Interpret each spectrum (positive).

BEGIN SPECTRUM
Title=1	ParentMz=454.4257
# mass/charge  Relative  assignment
71.086  32
85.102  43  C6H13+
93.070  54  C7H9+
121.101  109  C9H13+
138.128  702  C9H16N+
139.130  72
166.122  718  C10H16NO+
167.126  78
184.133  471  C10H18NO2+
185.137  54
268.299  214  C18H38N+ (C10H18O3 lost)
269.305  44
270.315  999  C18H40N+ (C10H16O3 lost)
271.319  235
408.419  292  C27H54NO+ (CH2O2 lost)
409.422  93
436.413  236
437.417  63
END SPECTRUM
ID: [M+H]+ of C28H55NO3; a weak lead is 10-(octadecylamino)-10-oxodecanoic acid, CCCCCCCCCCCCCCCCCCNC(=O)CCCCCCCCC(=O)O or something close to it. Likely class: Fatty Acyls. RT = 9.3 min.
Structure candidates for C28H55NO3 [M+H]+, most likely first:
- 0.69 10-(octadecylamino)-10-oxodecanoic acid, CCCCCCCCCCCCCCCCCCNC(=O)CCCCCCCCC(=O)O
- 0.31 other

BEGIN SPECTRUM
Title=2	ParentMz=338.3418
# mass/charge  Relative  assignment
69.071  428  C5H9+
83.086  999  C6H11+
95.085  648  C7H11+
97.065  600  C6H9O+
97.101  941  C7H13+
100.075  469  C5H10NO+
107.086  852  C8H11+
109.102  393  C8H13+
111.080  493  C7H11O+
114.091  600  C6H12NO+
121.101  771  C9H13+
128.106  474  C7H14NO+
135.117  903  C10H15+
139.112  395  C9H15O+ (C13H29N lost)
149.133  655  C11H17+ (C11H27NO lost)
303.305  507  C22H39+ (H2O + NH3 lost)
321.312  397
338.341  690  C22H44NO+ precursor
END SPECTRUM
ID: C22H44NO+; most likely C22H43NO as [M+H]+. No structure assigned. Likely class: Fatty Acyls. RT = 9.3 min

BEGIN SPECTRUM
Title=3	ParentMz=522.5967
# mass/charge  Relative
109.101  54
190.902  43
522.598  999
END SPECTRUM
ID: Best ion formula, uncertain: C36H76N+. This scan alone may not settle the call. RT = 9.3 min

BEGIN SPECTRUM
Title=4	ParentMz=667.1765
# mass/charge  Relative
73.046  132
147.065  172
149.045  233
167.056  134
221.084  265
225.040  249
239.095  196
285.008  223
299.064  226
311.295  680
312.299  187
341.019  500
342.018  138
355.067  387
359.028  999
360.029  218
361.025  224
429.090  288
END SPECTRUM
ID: Reads as siloxane background ion. RT = 9.6 min

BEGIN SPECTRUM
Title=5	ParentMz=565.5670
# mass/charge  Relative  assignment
281.296  176  C18H37N2+
282.280  999  C18H36NO+
283.283  202
299.306  253  C18H39N2O+
300.308  60
309.326  154  C20H41N2+
310.311  988  C20H40NO+
311.314  221
327.337  208  C20H43N2O+
328.341  63
565.567  72  C36H73N2O2+ precursor
END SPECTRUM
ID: [M+H]+ of C36H72N2O2; probably N-[2-(hexadecanoylamino)ethyl]octadecanamide, CCCCCCCCCCCCCCCCCC(=O)NCCNC(=O)CCCCCCCCCCCCCCC or a near isomer. Likely class: Fatty Acyls. RT = 10.0 min.
Structure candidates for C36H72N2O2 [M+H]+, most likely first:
- 0.73 N-[2-(hexadecanoylamino)ethyl]octadecanamide, CCCCCCCCCCCCCCCCCC(=O)NCCNC(=O)CCCCCCCCCCCCCCC
- 0.27 other

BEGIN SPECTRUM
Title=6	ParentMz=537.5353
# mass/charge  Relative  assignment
80.948  44
254.252  45
281.294  201
282.280  999  C18H36NO+
283.283  198
284.288  38
299.305  208  C18H39N2O+
300.311  63
309.104  50
311.293  53
318.793  76
319.802  40
336.798  40
363.793  110
365.168  65
426.799  98
453.782  67
489.805  38
END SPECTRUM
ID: [M+H]+ of C34H68N2O2; a weak lead is N-[2-(hexadecanoylamino)ethyl]hexadecanamide, CCCCCCCCCCCCCCCC(=O)NCCNC(=O)CCCCCCCCCCCCCCC or something close to it. Likely class: Fatty Acyls. RT = 10.1 min.
Structure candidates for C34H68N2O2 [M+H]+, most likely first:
- 0.64 N-[2-(hexadecanoylamino)ethyl]hexadecanamide, CCCCCCCCCCCCCCCC(=O)NCCNC(=O)CCCCCCCCCCCCCCC
- 0.36 other

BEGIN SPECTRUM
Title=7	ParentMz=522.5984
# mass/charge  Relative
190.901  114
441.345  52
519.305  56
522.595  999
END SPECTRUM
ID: Best ion formula, uncertain: C36H76N+. RT = 10.1 min

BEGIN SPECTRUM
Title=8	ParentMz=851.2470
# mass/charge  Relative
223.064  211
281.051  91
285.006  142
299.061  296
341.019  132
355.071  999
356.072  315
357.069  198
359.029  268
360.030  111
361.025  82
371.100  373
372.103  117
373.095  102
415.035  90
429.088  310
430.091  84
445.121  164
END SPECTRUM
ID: Reads as siloxane background ion. RT = 10.5 min

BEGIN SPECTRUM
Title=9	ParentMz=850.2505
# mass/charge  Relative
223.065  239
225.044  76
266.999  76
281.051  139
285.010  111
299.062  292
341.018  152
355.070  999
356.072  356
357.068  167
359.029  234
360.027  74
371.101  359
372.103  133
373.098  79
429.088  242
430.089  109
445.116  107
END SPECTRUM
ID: No formula scored well. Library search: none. RT = 10.5 min

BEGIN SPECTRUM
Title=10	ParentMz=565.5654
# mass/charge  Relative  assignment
281.295  147  C18H37N2+
282.279  999  C18H36NO+
283.284  215
284.280  32
299.307  181
300.307  39
309.326  172  C20H41N2+
310.311  804  C20H40NO+
311.314  236
327.338  186
328.337  49
562.405  44
563.373  50
565.563  65  C36H73N2O2+ precursor
END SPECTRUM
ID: [M+H]+ of C36H72N2O2; probably N-[2-(hexadecanoylamino)ethyl]octadecanamide, CCCCCCCCCCCCCCCCCC(=O)NCCNC(=O)CCCCCCCCCCCCCCC or a near isomer. Likely class: Fatty Acyls. RT = 10.6 min.
Structure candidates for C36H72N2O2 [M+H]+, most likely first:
- 0.73 N-[2-(hexadecanoylamino)ethyl]octadecanamide, CCCCCCCCCCCCCCCCCC(=O)NCCNC(=O)CCCCCCCCCCCCCCC
- 0.27 other

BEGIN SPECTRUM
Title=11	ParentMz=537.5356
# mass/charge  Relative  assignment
281.294  212  C18H37N2+
282.279  999  C18H36NO+
283.283  214
299.305  229  C18H39N2O+
318.793  169
319.798  50
336.805  95
337.812  44
354.814  47
355.068  42
363.792  148
365.168  40
381.808  59
408.783  67
415.809  49
426.796  71
453.778  40
489.796  42
END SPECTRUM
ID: [M+H]+ of C34H68N2O2; a weak lead is N-[2-(hexadecanoylamino)ethyl]hexadecanamide, CCCCCCCCCCCCCCCC(=O)NCCNC(=O)CCCCCCCCCCCCCCC or something close to it. RT = 10.6 min.
Structure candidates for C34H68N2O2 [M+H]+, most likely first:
- 0.64 N-[2-(hexadecanoylamino)ethyl]hexadecanamide, CCCCCCCCCCCCCCCC(=O)NCCNC(=O)CCCCCCCCCCCCCCC
- 0.36 other

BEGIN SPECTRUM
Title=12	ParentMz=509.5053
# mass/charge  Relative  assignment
225.232  62  C14H29N2+
226.216  227  C14H28NO+
253.261  175
254.248  999  C16H32NO+
255.251  197
271.276  212
281.295  134  C18H37N2+
282.280  975  C18H36NO+
283.283  211
299.306  195  C18H39N2O+
300.309  43
309.328  39
310.312  224
311.316  50
318.791  37
327.334  37
507.323  35
509.502  45  C32H65N2O2+ precursor
END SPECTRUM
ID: [M+H]+ of C32H64N2O2; a weak lead is N-[2-(tetradecanoylamino)ethyl]hexadecanamide, CCCCCCCCCCCCCCCC(=O)NCCNC(=O)CCCCCCCCCCCCC or something close to it. Likely class: Fatty Acyls. RT = 10.7 min.
Structure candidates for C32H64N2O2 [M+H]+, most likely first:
- 0.50 N-[2-(tetradecanoylamino)ethyl]hexadecanamide, CCCCCCCCCCCCCCCC(=O)NCCNC(=O)CCCCCCCCCCCCC
- 0.50 other

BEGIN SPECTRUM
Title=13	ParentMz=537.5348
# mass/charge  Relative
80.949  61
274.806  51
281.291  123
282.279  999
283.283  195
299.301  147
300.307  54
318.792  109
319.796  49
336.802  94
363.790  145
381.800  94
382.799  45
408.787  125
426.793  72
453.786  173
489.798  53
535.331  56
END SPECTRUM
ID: [M+H]+ of C34H68N2O2; a weak lead is N-[2-(hexadecanoylamino)ethyl]hexadecanamide, CCCCCCCCCCCCCCCC(=O)NCCNC(=O)CCCCCCCCCCCCCCC or something close to it. Much of the strong signal is not assigned to this ion. RT = 11.0 min

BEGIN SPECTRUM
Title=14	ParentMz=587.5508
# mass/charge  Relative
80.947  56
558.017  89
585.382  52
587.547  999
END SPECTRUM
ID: Reads as inorganic or metal-containing ion. This scan alone may not settle the call. RT = 11.1 min

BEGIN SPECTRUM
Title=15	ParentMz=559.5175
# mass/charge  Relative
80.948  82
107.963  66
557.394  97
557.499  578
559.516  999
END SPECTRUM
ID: Reads as inorganic or metal-containing ion. This scan alone may not settle the call. RT = 11.2 min

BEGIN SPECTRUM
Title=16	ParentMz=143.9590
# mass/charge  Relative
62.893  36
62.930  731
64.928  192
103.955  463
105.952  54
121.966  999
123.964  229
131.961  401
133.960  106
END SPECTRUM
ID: Reads as inorganic or metal-containing ion. RT = 11.4 min

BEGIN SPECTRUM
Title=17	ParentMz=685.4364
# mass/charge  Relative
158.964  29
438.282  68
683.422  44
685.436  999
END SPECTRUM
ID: The ion is C42H63NaO4P+. Another ion of the same compound would help confirm this. RT = 11.4 min

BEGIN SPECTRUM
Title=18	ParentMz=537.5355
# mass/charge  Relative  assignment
281.295  180  C18H37N2+
282.279  999  C18H36NO+
283.282  203
299.305  207  C18H39N2O+
300.309  42
537.536  32  C34H69N2O2+ precursor
END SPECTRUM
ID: [M+H]+ of C34H68N2O2; a weak lead is N-[2-(hexadecanoylamino)ethyl]hexadecanamide, CCCCCCCCCCCCCCCC(=O)NCCNC(=O)CCCCCCCCCCCCCCC or something close to it. Likely class: Fatty Acyls. RT = 11.6 min.
Structure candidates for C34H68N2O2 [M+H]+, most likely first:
- 0.68 N-[2-(hexadecanoylamino)ethyl]hexadecanamide, CCCCCCCCCCCCCCCC(=O)NCCNC(=O)CCCCCCCCCCCCCCC
- 0.32 other

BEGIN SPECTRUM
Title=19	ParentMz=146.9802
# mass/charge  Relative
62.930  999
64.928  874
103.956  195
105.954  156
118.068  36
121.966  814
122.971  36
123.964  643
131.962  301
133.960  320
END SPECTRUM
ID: Reads as inorganic or metal-containing ion. RT = 11.6 min

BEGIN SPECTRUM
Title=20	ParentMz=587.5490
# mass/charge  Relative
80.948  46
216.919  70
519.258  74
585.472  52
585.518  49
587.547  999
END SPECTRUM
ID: Reads as inorganic or metal-containing ion. This scan alone may not settle the call. RT = 11.7 min

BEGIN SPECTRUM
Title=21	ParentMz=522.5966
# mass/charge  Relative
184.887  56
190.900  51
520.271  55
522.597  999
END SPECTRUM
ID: Best ion formula, uncertain: C36H76N+. RT = 11.8 min

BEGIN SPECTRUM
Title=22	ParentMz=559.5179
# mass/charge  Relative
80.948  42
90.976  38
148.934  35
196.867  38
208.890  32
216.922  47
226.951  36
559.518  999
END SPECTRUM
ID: Reads as inorganic or metal-containing ion. RT = 12.1 min

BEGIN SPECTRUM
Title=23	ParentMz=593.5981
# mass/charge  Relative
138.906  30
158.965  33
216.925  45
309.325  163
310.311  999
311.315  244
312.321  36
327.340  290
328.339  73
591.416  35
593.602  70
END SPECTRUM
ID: Best ion formula, uncertain: C38H77N2O2+. This spectrum alone may not be enough to confirm it. RT = 12.1 min

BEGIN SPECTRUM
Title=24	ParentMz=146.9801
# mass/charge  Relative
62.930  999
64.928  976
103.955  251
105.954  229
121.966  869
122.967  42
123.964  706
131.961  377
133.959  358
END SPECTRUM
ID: Reads as inorganic or metal-containing ion. RT = 12.1 min

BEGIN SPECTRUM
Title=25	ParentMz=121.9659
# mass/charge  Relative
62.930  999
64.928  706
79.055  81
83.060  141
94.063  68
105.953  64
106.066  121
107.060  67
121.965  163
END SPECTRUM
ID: Reads as inorganic or metal-containing ion. RT = 12.2 min

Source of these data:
Species: Acinonyx jubatus
Mass spectrometer: maXis
Extract: 50% methanol
Treatment: beef-only diet
Material: feces
Method: C18 UHPLC, maXis Q-TOF, positive mode
Title: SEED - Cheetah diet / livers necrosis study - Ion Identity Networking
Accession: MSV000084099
